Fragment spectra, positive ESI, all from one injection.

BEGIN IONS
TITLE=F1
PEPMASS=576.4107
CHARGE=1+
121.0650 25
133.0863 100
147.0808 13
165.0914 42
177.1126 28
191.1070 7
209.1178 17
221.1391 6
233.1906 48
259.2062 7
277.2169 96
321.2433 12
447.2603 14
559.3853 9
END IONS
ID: [M+NH4]+ of C30H54O9; best candidate, uncertain: Anapoe-X-114, CC(C)(C)CC(C)(C)c1ccc(OCCOCCOCCOCCOCCOCCOCCOCCO)cc1. Class: Benzene and substituted derivatives. It comes off at 5.8 min.
Fragment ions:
- 121.0650 C8H9O+
- 133.0863 C6H13O3+
- 147.0808 C10H11O+
- 165.0914 C10H13O2+
- 177.1126 C8H17O4+
- 191.1070 C12H15O2+
- 209.1178 C12H17O3+
- 221.1391 C10H21O5+
- 233.1906 C16H25O+
- 259.2062 C18H27O+
- 277.2169 C18H29O2+
- 447.2603 C22H39O9+
- 559.3853 C30H55O9+
Structure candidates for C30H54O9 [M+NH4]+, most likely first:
- Anapoe-X-114, CC(C)(C)CC(C)(C)c1ccc(OCCOCCOCCOCCOCCOCCOCCOCCO)cc1: 61%
- not listed: 39%

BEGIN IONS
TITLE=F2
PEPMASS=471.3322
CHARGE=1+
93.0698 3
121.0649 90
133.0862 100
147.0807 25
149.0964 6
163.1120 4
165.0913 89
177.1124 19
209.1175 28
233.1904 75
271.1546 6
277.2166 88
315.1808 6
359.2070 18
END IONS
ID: [M+H]+ of C26H46O7; best candidate, uncertain: CC(C)(C)CC(C)(C)c1ccc(OCCOCCOCCOCCOCCOCCO)cc1. Class: Benzene and substituted derivatives. It comes off at 6.1 min.
Fragment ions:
- 121.0649 C8H9O+
- 147.0807 C10H11O+
- 149.0964 C10H13O+
- 165.0913 C10H13O2+
- 209.1175 C12H17O3+
- 233.1904 C16H25O+
- 271.1546 C14H23O5+
- 277.2166 C18H29O2+
- 315.1808 C16H27O6+
- 359.2070 C18H31O7+
Structure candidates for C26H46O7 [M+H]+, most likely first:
- CC(C)(C)CC(C)(C)c1ccc(OCCOCCOCCOCCOCCOCCO)cc1: 67%
- not listed: 33%

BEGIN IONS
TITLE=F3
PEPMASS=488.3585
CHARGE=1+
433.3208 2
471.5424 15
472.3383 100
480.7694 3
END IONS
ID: Likely CC(C)(C)CC(C)(C)c1ccc(OCCOCCOCCOCCOCCOCCO)cc1 (C26H46O7, [M+NH4]+). Class: Benzene and substituted derivatives. This scan alone may not settle the call. It comes off at 6.2 min.
Structure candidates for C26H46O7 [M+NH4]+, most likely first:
- CC(C)(C)CC(C)(C)c1ccc(OCCOCCOCCOCCOCCOCCO)cc1: 73%
- not listed: 27%

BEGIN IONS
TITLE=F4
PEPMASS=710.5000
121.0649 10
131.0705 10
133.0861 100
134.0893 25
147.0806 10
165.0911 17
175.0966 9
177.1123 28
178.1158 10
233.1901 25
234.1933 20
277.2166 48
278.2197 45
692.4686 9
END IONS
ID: Low-mass fragments fit 133.0861 C6H13O3+, 131.0705 C6H11O3+, 121.0649 C8H9O+. No formula scored well. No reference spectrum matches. It comes off at 5.6 min.

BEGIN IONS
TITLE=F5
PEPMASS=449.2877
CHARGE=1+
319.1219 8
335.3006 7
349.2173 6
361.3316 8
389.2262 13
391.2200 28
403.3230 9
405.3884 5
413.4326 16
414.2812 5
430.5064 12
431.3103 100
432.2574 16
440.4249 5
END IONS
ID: Ion formula C24H42NaO6+; adduct and structure open. This ion alone may not settle the call. It comes off at 6.3 min.

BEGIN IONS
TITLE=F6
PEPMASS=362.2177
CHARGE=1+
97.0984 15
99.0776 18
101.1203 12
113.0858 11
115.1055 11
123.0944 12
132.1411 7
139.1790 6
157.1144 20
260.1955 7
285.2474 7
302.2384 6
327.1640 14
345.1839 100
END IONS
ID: Ion formula C17H32NO7+; adduct and structure open. This scan alone may not settle the call. It comes off at 6.2 min.

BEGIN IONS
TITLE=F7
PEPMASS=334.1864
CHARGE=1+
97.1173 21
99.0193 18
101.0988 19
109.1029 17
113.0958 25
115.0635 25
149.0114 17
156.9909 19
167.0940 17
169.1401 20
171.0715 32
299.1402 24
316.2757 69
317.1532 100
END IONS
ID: Ion formula C15H28NO7+; adduct and structure open. This scan alone may not settle the call. It comes off at 5.7 min.

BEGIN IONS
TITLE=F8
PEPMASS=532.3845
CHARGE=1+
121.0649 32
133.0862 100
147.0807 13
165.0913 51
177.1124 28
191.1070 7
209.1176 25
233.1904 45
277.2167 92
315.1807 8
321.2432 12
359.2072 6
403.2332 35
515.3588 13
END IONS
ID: Likely CC(C)(C)CC(C)(C)c1ccc(OCCOCCOCCOCCOCCOCCOCCO)cc1 (C28H50O8, [M+NH4]+). Class: Benzene and substituted derivatives. It comes off at 5.9 min.
Fragment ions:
- 121.0649 C8H9O+
- 147.0807 C10H11O+
- 165.0913 C10H13O2+
- 191.1070 C12H15O2+
- 209.1176 C12H17O3+
- 233.1904 C16H25O+
- 277.2167 C18H29O2+
- 315.1807 C16H27O6+
- 359.2072 C18H31O7+
- 403.2332 C20H35O8+
- 515.3588 C28H51O8+
Structure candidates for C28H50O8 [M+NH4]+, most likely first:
- CC(C)(C)CC(C)(C)c1ccc(OCCOCCOCCOCCOCCOCCOCCO)cc1: 74%
- not listed: 26%

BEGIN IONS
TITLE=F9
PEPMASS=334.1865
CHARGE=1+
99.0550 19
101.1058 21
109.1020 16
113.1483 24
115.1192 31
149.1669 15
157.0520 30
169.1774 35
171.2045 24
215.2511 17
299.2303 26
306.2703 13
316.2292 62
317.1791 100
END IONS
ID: Ion formula probably C15H28NO7+. This scan alone may not settle the call. Much of the strong signal is not assigned to this ion. It comes off at 6.0 min.

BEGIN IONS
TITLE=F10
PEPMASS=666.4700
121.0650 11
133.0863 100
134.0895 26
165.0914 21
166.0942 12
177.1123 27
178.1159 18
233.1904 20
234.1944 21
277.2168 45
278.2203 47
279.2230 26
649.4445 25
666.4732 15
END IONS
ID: C34H66NO11+; most likely C34H62O11 as [M+NH4]+. No structure assigned. What was isolated is the M+2 isotope of that ion. It comes off at 5.8 min.

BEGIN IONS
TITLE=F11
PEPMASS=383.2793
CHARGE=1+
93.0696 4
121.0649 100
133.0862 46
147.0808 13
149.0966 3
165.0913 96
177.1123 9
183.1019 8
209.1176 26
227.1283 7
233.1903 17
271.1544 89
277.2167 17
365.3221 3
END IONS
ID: Likely Triton X-45(n=4), CC(C)(C)CC(C)(C)c1ccc(OCCOCCOCCOCCO)cc1 (C22H38O5, [M+H]+). Class: Benzene and substituted derivatives. It comes off at 6.3 min.
Fragment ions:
- 121.0649 C8H9O+
- 147.0808 C10H11O+
- 165.0913 C10H13O2+
- 183.1019 C10H15O3+
- 209.1176 C12H17O3+
- 227.1283 C12H19O4+
- 233.1903 C16H25O+
- 271.1544 C14H23O5+
- 277.2167 C18H29O2+
Structure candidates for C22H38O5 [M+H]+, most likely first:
- Triton X-45(n=4), CC(C)(C)CC(C)(C)c1ccc(OCCOCCOCCOCCO)cc1: 75%
- not listed: 25%

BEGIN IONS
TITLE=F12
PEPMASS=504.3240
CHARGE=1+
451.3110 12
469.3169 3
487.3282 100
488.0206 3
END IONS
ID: Ion formula probably C29H47NO4P+. This ion alone may not settle the call. Much of the strong signal is not assigned to this ion. It comes off at 6.0 min.

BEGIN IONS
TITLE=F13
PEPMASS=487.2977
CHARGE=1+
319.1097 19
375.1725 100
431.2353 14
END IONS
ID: [M+H]+ of C29H43O4P; best candidate, uncertain: CC(C)(C)c1cc2c(c(C(C)(C)C)c1)OP(=O)(O)Oc1c(cc(C(C)(C)C)cc1C(C)(C)C)C2. Class: Organic phosphoric acids and derivatives. It comes off at 5.9 min.
Fragment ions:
- 319.1097 C17H20O4P+
- 375.1725 C21H28O4P+
- 431.2353 C25H36O4P+
Structure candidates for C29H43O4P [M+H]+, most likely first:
- CC(C)(C)c1cc2c(c(C(C)(C)C)c1)OP(=O)(O)Oc1c(cc(C(C)(C)C)cc1C(C)(C)C)C2: 54%
- CC(C)(C)c1ccc2c(C(C)(C)C)c1Cc1c(C(C)(C)C)ccc(c1C(C)(C)C)OP(=O)(O)O2: 4%
- COP1(=O)Oc2c(cc(C(C)(C)C)cc2C(C)(C)C)-c2cc(C(C)(C)C)cc(C(C)(C)C)c2O1: 4%
- CC(C)(C)c1cc2c(c(C(C)(C)C)c1)Cc1c(cc(C(C)(C)C)cc1C(C)(C)C)OP(=O)(O)O2: 4%
- not listed: 34%

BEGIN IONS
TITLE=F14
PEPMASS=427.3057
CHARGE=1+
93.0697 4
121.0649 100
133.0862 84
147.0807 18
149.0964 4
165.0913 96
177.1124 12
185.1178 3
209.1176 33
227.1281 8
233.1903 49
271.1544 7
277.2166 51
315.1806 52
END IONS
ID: [M+H]+ of C24H42O6; best candidate, uncertain: CC(C)(C)CC(C)(C)c1ccc(OCCOCCOCCOCCOCCO)cc1. Class: Benzene and substituted derivatives. It comes off at 6.2 min.
Fragment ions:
- 121.0649 C8H9O+
- 147.0807 C10H11O+
- 165.0913 C10H13O2+
- 209.1176 C12H17O3+
- 227.1281 C12H19O4+
- 233.1903 C16H25O+
- 271.1544 C14H23O5+
- 277.2166 C18H29O2+
- 315.1806 C16H27O6+
Structure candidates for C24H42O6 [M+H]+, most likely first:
- CC(C)(C)CC(C)(C)c1ccc(OCCOCCOCCOCCOCCO)cc1: 69%
- CCCCCC(C)(C)c1ccc(OCCOCCOCCOCCOCCO)cc1: 4%
- not listed: 27%

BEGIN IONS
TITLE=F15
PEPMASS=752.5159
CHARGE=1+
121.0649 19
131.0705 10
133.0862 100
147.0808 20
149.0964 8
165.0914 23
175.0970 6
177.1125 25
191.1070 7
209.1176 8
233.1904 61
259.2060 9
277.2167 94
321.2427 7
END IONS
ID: [M+NH4]+ of C38H70O13; a weak lead is CC(C)(C)CC(C)(C)c1ccc(OCCOCCOCCOCCOCCOCCOCCOCCOCCOCCOCCOCCO)cc1 or something close to it. It comes off at 5.5 min.
Fragment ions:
- 121.0649 C8H9O+
- 131.0705 C6H11O3+
- 133.0862 C6H13O3+
- 147.0808 C10H11O+
- 149.0964 C10H13O+
- 165.0914 C10H13O2+
- 175.0970 C8H15O4+
- 177.1125 C8H17O4+
- 191.1070 C12H15O2+
- 209.1176 C12H17O3+
- 233.1904 C16H25O+
- 259.2060 C18H27O+
- 277.2167 C18H29O2+
- 321.2427 C20H33O3+
Structure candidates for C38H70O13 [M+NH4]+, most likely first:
- CC(C)(C)CC(C)(C)c1ccc(OCCOCCOCCOCCOCCOCCOCCOCCOCCOCCOCCOCCO)cc1: 42%
- CCCCCCCCc1ccc(OCCOCCOCCOCCOCCOCCOCCOCCOCCOCCOCCOCCO)cc1: 17%
- not listed: 41%

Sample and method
Organism or sample type: Homo sapiens
MS platform: LTQ Velos ETD
Preparation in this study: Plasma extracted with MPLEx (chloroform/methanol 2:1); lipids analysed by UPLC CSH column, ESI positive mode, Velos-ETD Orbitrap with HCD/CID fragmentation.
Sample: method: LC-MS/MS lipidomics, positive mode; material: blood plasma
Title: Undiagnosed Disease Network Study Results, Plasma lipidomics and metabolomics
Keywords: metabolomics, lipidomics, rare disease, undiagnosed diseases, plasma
